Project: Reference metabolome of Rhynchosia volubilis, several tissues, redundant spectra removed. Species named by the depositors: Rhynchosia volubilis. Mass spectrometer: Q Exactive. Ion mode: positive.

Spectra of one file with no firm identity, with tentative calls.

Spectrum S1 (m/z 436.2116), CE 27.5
strong (over 33%): m/z 69.0343 [C4H5O+]	172.0428 [C7H10NO2S+]	190.0534 [C7H12NO3S+]	290.1422 [C13H24NO4S+ loss of C5H10N2O3]
medium (8 to 33%): m/z 55.0551 [C4H7+]	83.0862 [C6H11+]	84.0451 [C4H6NO+]	86.0607 [C4H8NO+]	151.0392 [C8H7O3+]	159.0840 [C8H15OS+]	307.1685 [C13H27N2O4S+ loss of C5H7NO3]	333.1483 [C14H25N2O5S+ loss of C4H9NO2]
weak (up to 8%): m/z 58.9958	76.0223	99.0809 [C6H11O+]	104.0712	116.0169	124.0396 [C6H6NO2+]	129.0659	193.1586	272.1321	289.1392 [C12H21N2O6+ loss of C6H13NOS]
Which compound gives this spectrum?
Tentative composition C18H34N3O7S+. The call may need more than this one scan. (p = 0.64)

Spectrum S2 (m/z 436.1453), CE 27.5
strong (over 33%): m/z 69.0343 [C4H5O+]	76.0223	85.0291 [C4H5O2+]	87.0083 [C3H3O3+]	97.0290 [C5H5O2+]	97.0654 [C6H9O+]	127.0393 [C6H7O3+]	139.0393 [C7H7O3+]	158.0273	171.0653 [C8H11O4+]	193.0645 [C14H9O+]
medium (8 to 33%): m/z 55.0187 [C3H3O+]	81.0343 [C5H5O+]	84.0452	90.0555	105.0186 [C3H5O4+]	109.0290 [C6H5O2+]	115.0393 [C5H7O3+]	145.0497 [C6H9O4+]	191.0487	195.0654 [C10H11O4+]	239.0238
Best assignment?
Tentative composition C17H26NO12+. (p = 0.61)

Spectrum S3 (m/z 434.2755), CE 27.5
strong (over 33%): m/z 81.0707 [C6H9+]	95.0863 [C7H11+]	105.0703 [C8H9+]	133.1013 [C10H13+]	219.1745 [C15H23O+]	284.0645	314.0744	398.0950	416.1059
medium (8 to 33%): m/z 69.0706 [C5H9+]	71.0499 [C4H7O+]	85.0290 [C4H5O2+]	91.0549 [C7H7+]	93.0705 [C7H9+]	98.9758	107.0856 [C8H11+]	143.1068 [C8H15O2+]	167.1433 [C11H19O+]	283.0596	285.0714	324.0939	338.0732
Annotation?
Tentative composition C21H40NO8+. (p = 0.83).
Possible structures for C21H36O8 [M+NH4]+ (probability): C=C(C)C1CC2C(C)(CCC(O)C2(C)OC2OC(CO)C(O)C(O)C2O)CC1O: 0.05; CC1C(=O)CCC2(O)CCC(C(C)(C)OC3OC(CO)C(O)C(O)C3O)CC12C: 0.04; CC1CCC(O)C2=CCC(C(C)(O)COC3OC(CO)C(O)C(O)C3O)CC21C: 0.04; something else: 0.87
